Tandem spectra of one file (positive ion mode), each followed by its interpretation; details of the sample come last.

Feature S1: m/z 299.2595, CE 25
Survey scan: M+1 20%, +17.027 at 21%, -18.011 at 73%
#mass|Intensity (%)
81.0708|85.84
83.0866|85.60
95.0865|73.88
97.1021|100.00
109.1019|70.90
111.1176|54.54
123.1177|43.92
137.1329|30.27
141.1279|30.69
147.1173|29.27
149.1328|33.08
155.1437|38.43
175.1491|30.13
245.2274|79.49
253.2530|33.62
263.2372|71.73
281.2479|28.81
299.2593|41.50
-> Likely formula C18H34O3 ([M+H]+, ion C18H35O3+). tR 4.5 min.
Ranked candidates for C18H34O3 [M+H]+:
  FA 18:1+1O, CCCCCCCCC1OC1CCCCCCCC(=O)O (12%)
  10-Oxooctadecanoic acid, CCCCCCCCC(=O)CCCCCCCCC(=O)O (5%)
  12-Oxooctadecanoic acid, CCCCCCC(=O)CCCCCCCCCCC(=O)O (4%)
  other (79%)
Peaks:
  299.2593 precursor
  155.1437 C10H19O+
  149.1328 C11H17+
  147.1173 C11H15+
  141.1279 C9H17O+
  137.1329 C10H17+
  123.1177 C9H15+
  111.1176 C8H15+
  109.1019 C8H13+
  97.1021 C7H13+
  95.0865 C7H11+
  83.0866 C6H11+
  81.0708 C6H9+

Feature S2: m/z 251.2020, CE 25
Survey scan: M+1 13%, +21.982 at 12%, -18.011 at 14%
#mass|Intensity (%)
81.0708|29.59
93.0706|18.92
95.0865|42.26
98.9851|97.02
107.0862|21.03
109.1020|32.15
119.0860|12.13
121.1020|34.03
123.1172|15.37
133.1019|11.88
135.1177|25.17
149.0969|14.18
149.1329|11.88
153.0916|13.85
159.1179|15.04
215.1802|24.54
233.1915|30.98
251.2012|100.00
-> Composition C16H27O2+; not identified further. tR 4.5 min.
Peaks:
  251.2012 precursor
  233.1915 C16H25O+ (H2O lost)
  215.1802 C16H23+ (2 H2O lost)
  153.0916 C9H13O2+ (C7H14 lost)
  149.1329 C11H17+
  149.0969 C10H13O+
  135.1177 C10H15+
  133.1019 C10H13+
  123.1172 C9H15+
  119.0860 C9H11+
  109.1020 C8H13+
  107.0862 C8H11+
  95.0865 C7H11+
  93.0706 C7H9+
  81.0708 C6H9+

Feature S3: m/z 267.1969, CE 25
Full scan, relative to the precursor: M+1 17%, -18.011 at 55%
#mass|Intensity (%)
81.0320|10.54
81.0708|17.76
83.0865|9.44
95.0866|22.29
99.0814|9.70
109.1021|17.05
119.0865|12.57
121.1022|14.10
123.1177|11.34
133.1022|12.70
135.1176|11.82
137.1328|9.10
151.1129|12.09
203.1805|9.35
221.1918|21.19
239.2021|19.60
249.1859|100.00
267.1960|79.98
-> Neutral losses: CO to 239.2021, CH2O2 to 221.1918. Low-mass fragments fit 151.1129 C10H15O+, 135.1176 C10H15+, 133.1022 C10H13+, 123.1177 C9H15+, 119.0865 C9H11+, 109.1021 C8H13+, 99.0814 C6H11O+, 95.0866 C7H11+, 83.0865 C6H11+, 81.0708 C6H9+. tR 4.5 min.

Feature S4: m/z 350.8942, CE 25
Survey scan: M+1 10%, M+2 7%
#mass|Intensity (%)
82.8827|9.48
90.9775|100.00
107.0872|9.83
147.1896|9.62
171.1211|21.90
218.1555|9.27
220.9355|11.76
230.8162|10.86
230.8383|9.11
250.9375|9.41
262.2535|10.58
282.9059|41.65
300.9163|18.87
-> Likely inorganic or metal-containing ion. tR 4.5 min.

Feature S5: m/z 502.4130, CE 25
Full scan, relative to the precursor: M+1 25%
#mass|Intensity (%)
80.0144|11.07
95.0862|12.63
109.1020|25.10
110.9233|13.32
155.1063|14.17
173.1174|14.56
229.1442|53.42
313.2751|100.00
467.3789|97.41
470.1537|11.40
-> Composition C28H56NO6+; not identified further. tR 4.5 min.

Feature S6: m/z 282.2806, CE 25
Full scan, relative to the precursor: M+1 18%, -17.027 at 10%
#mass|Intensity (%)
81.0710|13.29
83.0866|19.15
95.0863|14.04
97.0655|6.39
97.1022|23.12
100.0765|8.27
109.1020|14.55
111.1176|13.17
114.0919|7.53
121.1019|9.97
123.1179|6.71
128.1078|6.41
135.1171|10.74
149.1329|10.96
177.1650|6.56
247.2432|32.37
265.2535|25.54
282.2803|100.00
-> Composition C18H36NO+; not identified further. tR 4.5 min.
Peaks:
  282.2803 precursor
  247.2432 C18H31+ (H2O + NH3 lost)
  149.1329 C11H17+
  135.1171 C10H15+
  128.1078 C7H14NO+
  123.1179 C9H15+
  114.0919 C6H12NO+
  111.1176 C8H15+
  109.1020 C8H13+
  100.0765 C5H10NO+
  97.1022 C7H13+
  97.0655 C6H9O+
  95.0863 C7H11+
  83.0866 C6H11+
  81.0710 C6H9+

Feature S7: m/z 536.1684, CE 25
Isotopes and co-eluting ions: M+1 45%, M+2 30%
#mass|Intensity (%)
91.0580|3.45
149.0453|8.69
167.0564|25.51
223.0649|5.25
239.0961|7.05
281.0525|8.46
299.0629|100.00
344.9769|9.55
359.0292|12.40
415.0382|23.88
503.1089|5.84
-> Likely siloxane background ion. tR 4.5 min.

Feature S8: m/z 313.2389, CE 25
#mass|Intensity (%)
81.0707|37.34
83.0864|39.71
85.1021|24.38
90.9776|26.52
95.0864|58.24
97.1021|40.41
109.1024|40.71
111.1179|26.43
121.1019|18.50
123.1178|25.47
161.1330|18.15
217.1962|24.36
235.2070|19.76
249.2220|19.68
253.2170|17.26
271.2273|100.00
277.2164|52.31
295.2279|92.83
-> Composition C18H33O4+; not identified further. The spectrum may be mixed. tR 4.5 min.
Peaks:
  235.2070 C16H27O+ (C2H6O3 lost)
  217.1962 C16H25+ (C2H8O4 lost)
  161.1330 C12H17+
  123.1178 C9H15+
  111.1179 C8H15+
  109.1024 C8H13+
  97.1021 C7H13+
  95.0864 C7H11+
  85.1021 C6H13+
  83.0864 C6H11+
  81.0707 C6H9+

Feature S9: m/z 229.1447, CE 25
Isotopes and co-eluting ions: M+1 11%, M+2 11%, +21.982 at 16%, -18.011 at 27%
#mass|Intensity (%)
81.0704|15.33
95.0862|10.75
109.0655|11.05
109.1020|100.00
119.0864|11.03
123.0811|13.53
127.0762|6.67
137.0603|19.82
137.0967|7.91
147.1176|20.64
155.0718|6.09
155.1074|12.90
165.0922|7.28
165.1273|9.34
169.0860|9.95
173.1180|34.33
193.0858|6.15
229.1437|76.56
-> Low-mass fragments fit 155.0718 C8H11O3+, 127.0762 C7H11O2+, 109.1020 C8H13+, 109.0655 C7H9O+, 95.0862 C7H11+, 81.0704 C6H9+. tR 4.5 min.

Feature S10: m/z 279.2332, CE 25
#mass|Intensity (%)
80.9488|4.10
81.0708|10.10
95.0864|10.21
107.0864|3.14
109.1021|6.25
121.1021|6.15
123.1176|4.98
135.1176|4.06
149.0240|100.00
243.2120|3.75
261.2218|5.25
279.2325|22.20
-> Composition C18H31O2+; not identified further. Much of the strong signal is not assigned to this ion. The spectrum may be mixed. tR 4.5 min.

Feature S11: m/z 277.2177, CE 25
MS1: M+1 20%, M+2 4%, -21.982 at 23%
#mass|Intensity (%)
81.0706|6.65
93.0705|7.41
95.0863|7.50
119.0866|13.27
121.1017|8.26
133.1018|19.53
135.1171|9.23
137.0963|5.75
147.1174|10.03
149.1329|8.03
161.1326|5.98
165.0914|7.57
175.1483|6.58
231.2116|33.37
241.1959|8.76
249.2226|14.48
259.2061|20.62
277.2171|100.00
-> Composition C18H29O2+; not identified further. tR 4.5 min.
Peaks:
  277.2171 precursor
  249.2226 C17H29O+ (CO lost)
  165.0914 C10H13O2+
  149.1329 C11H17+
  147.1174 C11H15+
  137.0963 C9H13O+
  135.1171 C10H15+
  133.1018 C10H13+
  119.0866 C9H11+
  95.0863 C7H11+
  93.0705 C7H9+
  81.0706 C6H9+

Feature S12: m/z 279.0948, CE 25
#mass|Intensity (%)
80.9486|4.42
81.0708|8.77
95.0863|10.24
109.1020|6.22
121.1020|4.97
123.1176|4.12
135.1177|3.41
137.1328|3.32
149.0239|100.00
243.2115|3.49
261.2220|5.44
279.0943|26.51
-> Tentative composition C18H16OP+. This spectrum alone may not be enough to confirm it. Much of the strong signal is not assigned to this ion. The spectrum may be mixed. tR 4.5 min.

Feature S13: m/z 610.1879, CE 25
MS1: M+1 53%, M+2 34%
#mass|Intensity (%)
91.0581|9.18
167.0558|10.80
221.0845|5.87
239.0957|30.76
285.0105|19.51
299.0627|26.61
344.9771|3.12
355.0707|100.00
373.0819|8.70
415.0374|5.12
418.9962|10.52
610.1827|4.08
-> Likely siloxane background ion. tR 4.5 min.

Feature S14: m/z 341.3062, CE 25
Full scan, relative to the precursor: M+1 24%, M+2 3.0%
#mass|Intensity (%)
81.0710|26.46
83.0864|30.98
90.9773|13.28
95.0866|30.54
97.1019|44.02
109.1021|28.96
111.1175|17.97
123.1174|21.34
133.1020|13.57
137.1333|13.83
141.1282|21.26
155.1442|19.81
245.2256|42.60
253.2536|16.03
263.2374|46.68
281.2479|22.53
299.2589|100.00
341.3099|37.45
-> Likely formula C21H40O3 ([M+H]+, ion C21H41O3+). tR 4.5 min.
Peaks:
  341.3099 precursor
  155.1442 C10H19O+
  141.1282 C9H17O+
  137.1333 C10H17+
  133.1020 C10H13+
  123.1174 C9H15+
  111.1175 C8H15+
  109.1021 C8H13+
  97.1019 C7H13+
  95.0866 C7H11+
  83.0864 C6H11+
  81.0710 C6H9+

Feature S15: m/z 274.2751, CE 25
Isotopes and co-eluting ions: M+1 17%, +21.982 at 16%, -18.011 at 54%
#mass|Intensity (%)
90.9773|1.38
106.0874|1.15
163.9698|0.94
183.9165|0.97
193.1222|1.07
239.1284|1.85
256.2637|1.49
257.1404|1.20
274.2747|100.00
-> Tentative composition C16H36NO2+. tR 4.6 min.

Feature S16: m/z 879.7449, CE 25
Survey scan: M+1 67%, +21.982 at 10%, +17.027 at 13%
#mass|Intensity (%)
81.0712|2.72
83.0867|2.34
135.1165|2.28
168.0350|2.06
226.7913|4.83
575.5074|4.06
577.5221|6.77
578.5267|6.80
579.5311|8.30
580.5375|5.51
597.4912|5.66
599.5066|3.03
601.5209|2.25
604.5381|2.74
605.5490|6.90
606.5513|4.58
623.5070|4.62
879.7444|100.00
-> Tentative composition C55H100NaO6+. A better scan would help confirm this. tR 4.6 min.

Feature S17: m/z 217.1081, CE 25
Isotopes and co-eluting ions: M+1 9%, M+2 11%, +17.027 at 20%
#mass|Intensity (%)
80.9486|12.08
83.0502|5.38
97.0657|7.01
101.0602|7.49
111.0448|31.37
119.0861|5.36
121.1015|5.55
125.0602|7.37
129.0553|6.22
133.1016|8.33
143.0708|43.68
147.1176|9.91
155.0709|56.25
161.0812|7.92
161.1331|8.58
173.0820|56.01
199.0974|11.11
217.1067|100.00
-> Neutral losses: H2O to 199.0974. Low-mass fragments fit 147.1176 C11H15+, 111.0448 C6H7O2+, 101.0602 C5H9O2+, 97.0657 C6H9O+, 83.0502 C5H7O+. tR 4.6 min.

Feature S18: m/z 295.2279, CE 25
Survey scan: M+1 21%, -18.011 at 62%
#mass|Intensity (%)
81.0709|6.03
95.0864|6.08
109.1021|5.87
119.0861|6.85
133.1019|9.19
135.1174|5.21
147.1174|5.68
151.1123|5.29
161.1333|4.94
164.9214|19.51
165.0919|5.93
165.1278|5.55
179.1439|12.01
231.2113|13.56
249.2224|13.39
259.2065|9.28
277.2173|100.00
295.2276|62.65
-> Composition C18H31O3+; not identified further. tR 4.6 min.

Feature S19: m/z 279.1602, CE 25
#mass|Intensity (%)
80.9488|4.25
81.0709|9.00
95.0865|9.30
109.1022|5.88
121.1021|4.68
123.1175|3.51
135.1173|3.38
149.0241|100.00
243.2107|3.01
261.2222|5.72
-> Likely formula C16H22O4 ([M+H]+, ion C16H23O4+). Class: Benzene and substituted derivatives. The spectrum may be mixed. tR 4.6 min.
Ranked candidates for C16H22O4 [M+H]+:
  Dibutyl phthalate, CCCCOC(=O)c1ccccc1C(=O)OCCCC (30%)
  Diisobutyl phthalate, CC(C)COC(=O)c1ccccc1C(=O)OCC(C)C (6%)
  other (64%)
Peaks:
  149.0241 C8H5O3+
  109.1022 C8H13+
  95.0865 C7H11+
  81.0709 C6H9+

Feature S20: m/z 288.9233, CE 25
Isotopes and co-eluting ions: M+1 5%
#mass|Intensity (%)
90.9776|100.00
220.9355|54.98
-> Likely inorganic or metal-containing ion. tR 4.6 min.

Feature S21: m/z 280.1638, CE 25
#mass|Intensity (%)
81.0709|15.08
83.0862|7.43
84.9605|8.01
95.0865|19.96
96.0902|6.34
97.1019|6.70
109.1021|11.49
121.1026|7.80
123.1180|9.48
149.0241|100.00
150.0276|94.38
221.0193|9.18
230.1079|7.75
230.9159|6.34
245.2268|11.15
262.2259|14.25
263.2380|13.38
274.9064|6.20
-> Tentatively 1-O-butyl 2-O-tert-butyl benzene-1,2-dicarboxylate, CCCCOC(=O)c1ccccc1C(=O)OC(C)(C)C or a related isomer (C16H22O4, [M+H]+). What was isolated is the M+1 isotope of that ion. The spectrum may be mixed. tR 4.6 min.

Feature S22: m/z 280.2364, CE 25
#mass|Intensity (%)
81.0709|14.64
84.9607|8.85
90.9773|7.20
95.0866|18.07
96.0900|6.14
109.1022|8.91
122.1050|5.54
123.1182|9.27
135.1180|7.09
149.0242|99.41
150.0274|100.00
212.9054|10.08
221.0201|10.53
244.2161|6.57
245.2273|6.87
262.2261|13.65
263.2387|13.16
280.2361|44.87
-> Composition C18H31O2+; not identified further. What was isolated is the M+1 isotope of that ion. The spectrum may be mixed. tR 4.6 min.

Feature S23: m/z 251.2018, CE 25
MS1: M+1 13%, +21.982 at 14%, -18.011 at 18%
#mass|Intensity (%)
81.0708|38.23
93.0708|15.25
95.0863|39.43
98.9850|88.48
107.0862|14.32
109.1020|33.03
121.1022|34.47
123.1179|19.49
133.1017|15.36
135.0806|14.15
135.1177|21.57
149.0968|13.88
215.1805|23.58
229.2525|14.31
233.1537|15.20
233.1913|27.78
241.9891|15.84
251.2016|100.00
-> Composition C16H27O2+; not identified further. tR 4.6 min.
Peaks:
  251.2016 precursor
  233.1913 C16H25O+ (H2O lost)
  215.1805 C16H23+ (2 H2O lost)
  149.0968 C10H13O+
  135.1177 C10H15+
  135.0806 C9H11O+
  133.1017 C10H13+
  123.1179 C9H15+
  109.1020 C8H13+
  107.0862 C8H11+
  95.0863 C7H11+
  93.0708 C7H9+
  81.0708 C6H9+

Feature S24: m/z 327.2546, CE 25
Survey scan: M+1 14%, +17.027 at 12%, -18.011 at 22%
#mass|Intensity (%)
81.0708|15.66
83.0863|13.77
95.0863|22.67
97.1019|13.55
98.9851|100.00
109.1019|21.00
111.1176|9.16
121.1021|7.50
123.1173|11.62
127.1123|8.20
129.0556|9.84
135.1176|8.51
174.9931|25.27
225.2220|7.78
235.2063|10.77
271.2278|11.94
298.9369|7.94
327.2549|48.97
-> Composition C19H35O4+; not identified further. A better scan would help confirm this. tR 4.6 min.

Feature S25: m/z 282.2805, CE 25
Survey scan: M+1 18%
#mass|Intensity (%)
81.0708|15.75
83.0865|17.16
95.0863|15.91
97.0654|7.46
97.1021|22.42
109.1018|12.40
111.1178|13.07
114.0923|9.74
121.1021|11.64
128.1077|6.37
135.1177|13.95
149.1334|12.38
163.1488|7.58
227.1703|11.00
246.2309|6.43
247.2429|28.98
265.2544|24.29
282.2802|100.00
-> Composition C18H36NO+; not identified further. tR 4.6 min.
Peaks:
  282.2802 precursor
  265.2544 C18H33O+ (NH3 lost)
  149.1334 C11H17+
  135.1177 C10H15+
  128.1077 C7H14NO+
  114.0923 C6H12NO+
  111.1178 C8H15+
  109.1018 C8H13+
  97.1021 C7H13+
  97.0654 C6H9O+
  95.0863 C7H11+
  83.0865 C6H11+
  81.0708 C6H9+

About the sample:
Organism: Mus musculus
Instrument: Thermo Q Exactive Plus Orbitrap
Study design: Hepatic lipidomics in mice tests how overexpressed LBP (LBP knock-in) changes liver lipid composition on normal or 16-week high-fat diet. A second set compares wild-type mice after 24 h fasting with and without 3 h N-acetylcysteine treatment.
Treatment: high-fat diet
Time: 16 weeks
Genotype: LBP overexpression knock-in (LBP KI/KI)
Method: positive mode, reversed phase C18
Material: liver
Title: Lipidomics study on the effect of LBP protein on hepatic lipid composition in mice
